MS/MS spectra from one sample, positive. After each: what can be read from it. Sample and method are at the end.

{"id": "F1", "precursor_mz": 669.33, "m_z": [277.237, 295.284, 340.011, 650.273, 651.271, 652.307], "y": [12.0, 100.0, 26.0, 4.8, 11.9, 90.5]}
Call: No confident formula. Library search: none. Retention time: 4.1 min.

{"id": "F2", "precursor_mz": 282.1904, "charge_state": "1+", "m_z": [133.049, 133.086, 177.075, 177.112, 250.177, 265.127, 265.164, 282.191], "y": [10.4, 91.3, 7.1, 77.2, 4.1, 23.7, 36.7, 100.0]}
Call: Fragments with one fitting formula: 133.086 C6H13O3+. No confident formula. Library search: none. Retention time: 4.0 min.

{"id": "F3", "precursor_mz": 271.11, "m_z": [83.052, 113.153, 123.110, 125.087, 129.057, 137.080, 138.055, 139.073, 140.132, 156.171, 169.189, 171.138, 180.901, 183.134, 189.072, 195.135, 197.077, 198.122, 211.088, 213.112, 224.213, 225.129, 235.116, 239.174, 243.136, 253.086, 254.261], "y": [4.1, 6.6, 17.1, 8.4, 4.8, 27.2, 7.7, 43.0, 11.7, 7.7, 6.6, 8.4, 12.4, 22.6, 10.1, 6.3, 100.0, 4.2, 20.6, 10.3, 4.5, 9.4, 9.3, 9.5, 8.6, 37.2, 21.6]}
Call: Fragments with one fitting formula: 171.138 C10H19O2+, 138.055 C7H8NO2+. No confident formula. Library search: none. Retention time: 4.0 min.

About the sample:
Sample origin: Homo sapiens
Instrument: LTQ Orbitrap Velos
Sample: method: lipidomics, positive mode, HSS T3 column, LTQ Orbitrap Velos; treatment: icMERS-CoV infection; time: 36 h; extract: MPLEx chloroform phase (lipids); material: primary human microvascular endothelial cells
Dataset: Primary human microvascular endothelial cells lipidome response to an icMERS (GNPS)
